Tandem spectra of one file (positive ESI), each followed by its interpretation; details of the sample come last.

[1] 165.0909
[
84.960 <23>
93.070 <5> (C7H9+ loss of C3H4O2)
95.086 <9> (C7H11+ loss of C3H2O2)
102.971 <6>
107.086 <8> (C8H11+ loss of C2H2O2)
109.065 <8> (C7H9O+ loss of C3H4O)
119.086 <5> (C9H11+ loss of CH2O2)
121.065 <4> (C8H9O+ loss of C2H4O)
123.081 <100> (C8H11O+ loss of C2H2O)
124.084 <10>
141.979 <6>
142.968 <5>
147.080 <5> (C10H11O+ loss of H2O)
165.091 <7> (C10H13O2+ precursor)
]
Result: Likely formula C10H12O2 ([M+H]+, ion C10H13O2+). It comes off at 1.3 min.

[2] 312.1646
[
87.045 <100> (C4H7O2+)
89.061 <32>
103.040 <24>
114.092 <82> (C6H12NO+ loss of C6H14O7)
131.072 <31>
133.087 <12>
151.039 <46> (C8H7O3+ loss of C4H19NO5)
157.087 <9> (C8H13O3+ loss of C4H13NO5)
199.096 <8>
216.054 <60>
217.061 <17>
219.122 <48> (C10H19O5+ loss of C2H7NO3)
237.137 <32>
277.130 <9>
]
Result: Tentative composition C12H26NO8+. It comes off at 1.1 min.

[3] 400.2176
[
89.060 <51> (C4H9O2+)
117.019 <100> (C4H5O4+)
133.086 <49>
173.095 <6>
177.114 <6>
201.125 <7>
203.024 <8>
229.042 <24>
247.049 <37>
249.100 <9>
327.142 <10>
328.145 <6>
355.161 <35> (C14H27O10+ loss of C2H7N)
400.219 <8> (C16H34NO10+ precursor)
]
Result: Likely formula C16H30O10 ([M+NH4]+, ion C16H34NO10+). It comes off at 1.4 min.
Chance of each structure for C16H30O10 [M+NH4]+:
- CCOCCOCCOCCOC(=O)C(=O)OCCOCCOCCO (in silico) 9%
- CCOC(=O)C(=O)OCCOCCOCCOCCOCCOCCO (in silico) 4%
- CCOCCOCCOCCOCCOCCOCCOC(=O)C(=O)O (in silico) 4%
- none of these 83%

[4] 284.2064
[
87.045 <46> (C4H7O2+ loss of C8H23NO4)
89.060 <68> (C4H9O2+ loss of C8H21NO4)
103.039 <88> (C4H7O3+ loss of C8H23NO3)
103.076 <28> (C5H11O2+ loss of C7H19NO4)
119.070 <17> (C5H11O3+ loss of C7H19NO3)
133.086 <59>
147.065 <15> (C6H11O4+ loss of C6H19NO2)
177.112 <8>
191.091 <8>
219.123 <9>
221.102 <41>
239.149 <100> (C10H23O6+ loss of C2H7N)
240.152 <14>
267.107 <10>
]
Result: Likely formula C12H26O6 ([M+NH4]+, ion C12H30NO6+). It comes off at 1.2 min.

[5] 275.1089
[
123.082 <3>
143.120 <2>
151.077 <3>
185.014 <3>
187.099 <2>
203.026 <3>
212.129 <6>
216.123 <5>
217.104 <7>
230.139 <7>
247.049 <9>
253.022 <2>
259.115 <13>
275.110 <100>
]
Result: No confident formula. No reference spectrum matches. It comes off at 1.4 min.

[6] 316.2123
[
84.081 <4> (C5H10N+)
85.065 <6> (C5H9O+)
86.097 <5> (C5H12N+)
87.045 <17> (C4H7O2+)
87.056 <5>
99.044 <5> (C5H7O2+)
102.092 <8> (C5H12NO+)
114.092 <5> (C6H12NO+)
159.065 <21> (C7H11O4+ loss of C9H19NO)
175.097 <5> (C8H15O4+ loss of C8H15NO)
176.092 <21> (C7H14NO4+ loss of C9H16O)
216.123 <84> (C10H18NO4+ loss of C6H12O)
217.126 <12>
316.212 <100> (C16H30NO5+ precursor)
]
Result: Tentatively COC(=O)CCC(=O)OCCN1C(C)(C)CC(O)CC1(C)C (C16H29NO5, [M+H]+). It comes off at 1.1 min.
Chance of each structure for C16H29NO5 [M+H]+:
- COC(=O)CCC(=O)OCCN1C(C)(C)CC(O)CC1(C)C 63%
- C=C(CC(=O)OC)OOCCN1C(C)(C)CC(O)CC1(C)C 6%
- COC(=O)CCC(=O)OCCN1C(C)(C)CCC(O)C1(C)C 3%
- none of these 28%

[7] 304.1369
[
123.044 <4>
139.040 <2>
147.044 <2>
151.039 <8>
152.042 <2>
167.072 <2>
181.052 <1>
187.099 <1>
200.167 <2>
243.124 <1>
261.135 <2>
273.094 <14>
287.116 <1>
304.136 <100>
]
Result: Small ions: 123.044 C7H7O2+. No confident formula. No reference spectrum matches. It comes off at 1.4 min.

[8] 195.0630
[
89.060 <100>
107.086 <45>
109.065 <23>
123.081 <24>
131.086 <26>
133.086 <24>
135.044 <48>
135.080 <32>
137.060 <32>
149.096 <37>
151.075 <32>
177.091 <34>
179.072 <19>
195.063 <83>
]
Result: Composition C8H12NaO4+; not identified further. Another ion of the same compound would help confirm this. It comes off at 1.3 min.

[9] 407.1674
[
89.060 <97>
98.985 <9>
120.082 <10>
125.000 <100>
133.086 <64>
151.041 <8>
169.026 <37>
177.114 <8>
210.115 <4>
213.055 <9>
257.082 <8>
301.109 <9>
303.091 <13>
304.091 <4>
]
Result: Small ions: 89.060 C4H9O2+. Often a marker: 89.060 (polyethylene glycol unit); isomers are possible. No confident formula. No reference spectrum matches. It comes off at 1.3 min.

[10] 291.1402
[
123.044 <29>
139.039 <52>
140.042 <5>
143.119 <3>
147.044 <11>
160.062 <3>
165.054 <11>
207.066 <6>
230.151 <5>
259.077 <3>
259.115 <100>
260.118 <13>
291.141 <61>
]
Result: Losses from the precursor: CH4O to 259.115. Small ions: 123.044 C7H7O2+. No confident formula. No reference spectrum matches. It comes off at 1.3 min.

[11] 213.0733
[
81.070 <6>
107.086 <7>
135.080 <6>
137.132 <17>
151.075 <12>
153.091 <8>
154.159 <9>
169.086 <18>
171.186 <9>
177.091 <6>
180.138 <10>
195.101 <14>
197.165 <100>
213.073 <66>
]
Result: Tentative composition C8H14NaO5+. Another ion of the same compound would help confirm this. Much of the strong signal is not assigned to this ion. It comes off at 1.3 min.

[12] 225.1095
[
89.060 <33> (C4H9O2+ loss of C6H9NaO2)
95.050 <12> (C6H7O+ loss of C4H11NaO3)
100.112 <34>
103.076 <59> (C5H11O2+ loss of C5H7NaO2)
109.065 <9> (C7H9O+ loss of C3H9NaO3)
123.081 <11> (C8H11O+ loss of C2H7NaO3)
133.086 <20>
147.101 <8> (C7H15O3+ loss of C3H3NaO)
149.096 <11> (C10H13O+ loss of H5NaO3)
207.103 <9>
207.138 <10>
209.141 <49>
209.167 <11>
225.110 <100> (C10H18NaO4+ precursor)
]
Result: Likely formula C10H18O4 ([M+Na]+, ion C10H18NaO4+). It comes off at 1.4 min.

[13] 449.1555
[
84.046 <14> (C4H6NO+)
89.061 <20>
120.082 <4> (C8H10N+)
123.045 <13>
130.050 <68> (C5H8NO3+)
133.087 <6>
139.040 <10> (C7H7O3+)
147.076 <100> (C5H11N2O3+)
151.039 <52> (C8H7O3+)
165.056 <4>
181.051 <6>
193.050 <4> (C10H9O4+)
303.086 <97> (C16H15O6+ loss of C5H10N2O3)
304.095 <20> (C16H16O6+•)
]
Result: Likely formula C21H24N2O9 ([M+H]+, ion C21H25N2O9+). It comes off at 1.1 min.
Chance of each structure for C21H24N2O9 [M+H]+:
- NC(=O)CCC(NCc1c(O)cc(O)c2c1OC(c1ccc(O)c(O)c1)C(O)C2)C(=O)O (in silico) 15%
- none of these 85%

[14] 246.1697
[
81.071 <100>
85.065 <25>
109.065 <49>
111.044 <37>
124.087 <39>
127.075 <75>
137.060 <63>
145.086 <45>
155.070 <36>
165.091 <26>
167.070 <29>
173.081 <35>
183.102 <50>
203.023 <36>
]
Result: Likely formula C12H20O4 ([M+NH4]+, ion C12H24NO4+). It comes off at 1.5 min.

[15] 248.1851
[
81.071 <5>
86.061 <5> (C4H8NO+ loss of C8H18O3)
95.087 <5>
98.097 <11> (C6H12N+ loss of C6H14O4)
109.066 <5> (C7H9O+ loss of C5H17NO3)
111.082 <6>
116.107 <14> (C6H14NO+ loss of C6H12O3)
136.073 <100>
139.075 <10>
162.115 <6>
167.070 <9>
167.108 <5>
185.083 <4>
248.186 <19> (C12H26NO4+ precursor)
]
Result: Tentative composition C12H26NO4+. It comes off at 1.1 min.

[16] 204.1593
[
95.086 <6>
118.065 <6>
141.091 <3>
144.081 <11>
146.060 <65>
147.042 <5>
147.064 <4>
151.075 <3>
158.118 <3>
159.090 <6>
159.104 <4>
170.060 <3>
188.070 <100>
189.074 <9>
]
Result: Tentative composition C10H22NO3+. This spectrum alone may not be enough to confirm it. Much of the strong signal is not assigned to this ion. It comes off at 1.2 min.

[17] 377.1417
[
102.092 <11>
181.086 <44> (C10H13O3+ loss of C4H13NaO7)
182.092 <4>
199.096 <26> (C10H15O4+ loss of C4H11NaO6)
200.103 <3>
305.157 <70> (C12H26NaO7+ loss of C2O3)
306.160 <12>
333.114 <5>
333.152 <100> (C13H26NaO8+ loss of CO2)
334.155 <17>
377.141 <15> (C14H26NaO10+ precursor)
]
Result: Likely formula C14H26O10 ([M+Na]+, ion C14H26NaO10+). Another ion of the same compound would help confirm this. It comes off at 1.3 min.

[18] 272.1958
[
76.041 <15>
81.071 <7>
95.086 <7> (C7H11+ loss of C6H15N3O3)
113.071 <5> (C5H9N2O+ loss of C8H17NO2)
123.117 <6> (C9H15+ loss of C4H11N3O3)
130.097 <10> (C5H12N3O+ loss of C8H14O2)
137.132 <20> (C10H17+ loss of C3H9N3O3)
180.138 <18> (C11H18NO+ loss of C2H8N2O2)
197.165 <11> (C11H21N2O+ loss of C2H5NO2)
212.165 <6> (C12H22NO2+ loss of CH4N2O)
229.191 <7> (C12H25N2O2+ loss of HNCO)
255.170 <100> (C13H23N2O3+ loss of NH3)
256.173 <21>
272.196 <70> (C13H26N3O3+ precursor)
]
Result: Tentative composition C13H26N3O3+. A better scan would help confirm this. It comes off at 1.5 min.

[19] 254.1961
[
87.045 <12> (C4H7O2+ loss of C7H21NO3)
89.060 <52> (C4H9O2+ loss of C7H19NO3)
95.050 <6>
103.039 <15> (C4H7O3+ loss of C7H21NO2)
103.076 <49> (C5H11O2+ loss of C6H17NO3)
117.056 <6>
133.086 <40>
147.103 <6>
151.098 <6>
177.114 <6>
209.138 <100> (C9H21O5+ loss of C2H7N)
210.145 <12>
239.149 <20>
254.197 <19> (C11H28NO5+ precursor)
]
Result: Likely formula C11H24O5 ([M+NH4]+, ion C11H28NO5+). Likely class: Organooxygen compounds. It comes off at 1.3 min.
Chance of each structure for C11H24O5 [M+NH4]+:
- 1-[2-[2-(2-ethoxyethoxy)ethoxy]ethoxy]-2-methoxyethane, CCOCCOCCOCCOCCOC 21%
- none of these 79%

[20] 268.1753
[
87.045 <28> (C4H7O2+ loss of C7H19NO4)
89.060 <54> (C4H9O2+ loss of C7H17NO4)
101.060 <42> (C5H9O2+ loss of C6H17NO4)
103.039 <100> (C4H7O3+ loss of C7H19NO3)
103.077 <30>
121.087 <17>
131.072 <18> (C6H11O3+ loss of C5H15NO3)
133.088 <34>
207.123 <29> (C9H19O5+ loss of C2H7NO)
223.117 <38> (C9H19O6+ loss of C2H7N)
245.010 <51>
247.049 <24>
252.137 <17>
253.129 <37>
]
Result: Tentative composition C11H26NO6+. It comes off at 1.3 min.

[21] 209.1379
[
87.045 <13> (C4H7O2+ loss of C5H14O3)
89.060 <100> (C4H9O2+ loss of C5H12O3)
93.070 <10> (C7H9+ loss of C2H12O5)
95.050 <10> (C6H7O+ loss of C3H14O4)
103.076 <19> (C5H11O2+ loss of C4H10O3)
109.065 <15> (C7H9O+ loss of C2H12O4)
109.101 <16> (C8H13+ loss of CH8O5)
121.065 <19> (C8H9O+ loss of CH12O4)
123.081 <14> (C8H11O+ loss of CH10O4)
133.086 <33>
133.103 <11>
136.076 <10>
149.060 <24>
151.075 <15>
]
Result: Tentatively COCCOCCOCCOCCO (C9H20O5, [M+H]+). It comes off at 1.1 min.
Chance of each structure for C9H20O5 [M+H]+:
- COCCOCCOCCOCCO 52%
- none of these 48%

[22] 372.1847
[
87.045 <6> (C4H7O2+)
89.060 <41> (C4H9O2+)
117.018 <100> (C4H5O4+)
118.023 <5>
133.086 <31>
177.112 <6>
205.073 <5>
249.050 <5>
249.097 <10>
267.061 <7>
327.206 <5>
349.035 <4>
355.160 <13> (C14H27O10+ loss of NH3)
]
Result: Likely formula C14H26O10 ([M+NH4]+, ion C14H30NO10+). It comes off at 1.3 min.
Chance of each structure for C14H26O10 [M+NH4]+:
- O=C(O)C(=O)OCCOCCOCCOCCOCCOCCO (in silico) 22%
- none of these 78%

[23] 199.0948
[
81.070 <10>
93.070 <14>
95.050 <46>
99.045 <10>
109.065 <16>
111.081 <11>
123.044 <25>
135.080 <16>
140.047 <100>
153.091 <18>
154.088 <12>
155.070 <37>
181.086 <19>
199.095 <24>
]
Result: Losses from the precursor: H2O to 181.086, CH2O2 to 153.091, CH2O2 + H2O to 135.080. Small ions: 135.080 C9H11O+, 123.044 C7H7O2+. No confident formula. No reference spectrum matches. It comes off at 1.1 min.

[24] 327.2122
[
87.045 <14> (C4H7O2+)
88.040 <29> (C3H6NO2+)
89.060 <61> (C4H9O2+)
103.039 <21> (C4H7O3+)
105.067 <5>
133.086 <52>
177.112 <10>
195.126 <5>
239.149 <100> (C10H23O6+ loss of C3H8N2O)
240.152 <12>
267.145 <7> (C11H23O7+ loss of C2H8N2)
282.155 <10> (C11H24NO7+ loss of C2H7N)
283.176 <17> (C12H27O7+ loss of CH4N2)
293.123 <7>
]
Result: Likely formula C13H27NO7 ([M+NH4]+, ion C13H31N2O7+). It comes off at 1.4 min.

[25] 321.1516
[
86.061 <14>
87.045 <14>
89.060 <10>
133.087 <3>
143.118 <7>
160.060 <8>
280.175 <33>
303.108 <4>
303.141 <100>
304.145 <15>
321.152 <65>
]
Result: Losses from the precursor: H2O to 303.141. Small ions: 89.060 C4H9O2+, 87.045 C4H7O2+, 86.061 C4H8NO+. No confident formula. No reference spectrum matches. It comes off at 1.3 min.

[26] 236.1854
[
86.097 <9> (C5H12N+ loss of C6H14O4)
87.045 <24> (C4H7O2+ loss of C7H19NO2)
91.055 <11> (C7H7+ loss of C4H19NO4)
95.050 <3> (C6H7O+ loss of C5H19NO3)
103.040 <9> (C4H7O3+ loss of C7H19NO)
122.062 <3>
131.072 <3>
146.060 <5>
146.083 <4>
168.038 <3>
190.125 <3>
192.066 <8>
213.926 <5>
236.185 <100> (C11H26NO4+ precursor)
]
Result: Tentative composition C11H26NO4+. It comes off at 1.3 min.

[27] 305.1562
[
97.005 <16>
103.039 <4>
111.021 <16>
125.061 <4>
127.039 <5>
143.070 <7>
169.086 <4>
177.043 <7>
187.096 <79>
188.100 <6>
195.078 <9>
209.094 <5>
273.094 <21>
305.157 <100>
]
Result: Small ions: 103.039 C4H7O3+. No confident formula. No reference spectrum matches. It comes off at 1.2 min.

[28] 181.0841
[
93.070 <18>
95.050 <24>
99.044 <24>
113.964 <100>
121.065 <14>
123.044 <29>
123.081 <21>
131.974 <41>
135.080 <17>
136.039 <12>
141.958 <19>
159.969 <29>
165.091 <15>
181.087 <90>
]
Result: Small ions: 135.080 C9H11O+, 123.081 C8H11O+, 123.044 C7H7O2+, 121.065 C8H9O+, 99.044 C5H7O2+. No confident formula. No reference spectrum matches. It comes off at 1.1 min.

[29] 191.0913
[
83.050 <15> (C5H7O+ loss of C3H8O4)
91.055 <13> (C7H7+ loss of CH8O5)
100.113 <6>
101.060 <46> (C5H9O2+ loss of C3H6O3)
111.044 <47> (C6H7O2+ loss of C2H8O3)
116.966 <6>
127.075 <7> (C7H11O2+ loss of CH2O2 + H2O)
129.055 <25> (C6H9O3+ loss of C2H6O2)
139.982 <7>
147.065 <6> (C6H11O4+ loss of C2H4O)
155.070 <36> (C8H11O3+ loss of 2 H2O)
167.977 <15>
173.081 <100> (C8H13O4+ loss of H2O)
174.084 <13>
]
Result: Tentatively 6-(2-hydroxyethoxy)-6-oxohexanoic acid, O=C(O)CCCCC(=O)OCCO (C8H14O5, [M+H]+). It comes off at 1.3 min.
Chance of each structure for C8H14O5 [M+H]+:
- 6-(2-hydroxyethoxy)-6-oxohexanoic acid, O=C(O)CCCCC(=O)OCCO 51%
- 5-(2-hydroxy-1,3-dioxolan-2-yl)pentanoic acid, O=C(O)CCCCC1(O)OCCO1 3%
- none of these 46%

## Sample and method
Sample origin: Homo sapiens
Instrument: Q Exactive
Preparation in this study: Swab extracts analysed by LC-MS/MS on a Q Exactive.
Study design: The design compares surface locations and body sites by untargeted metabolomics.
Sample metadata: material: skin swab; area: left
Study: MS Human habitat Group 3
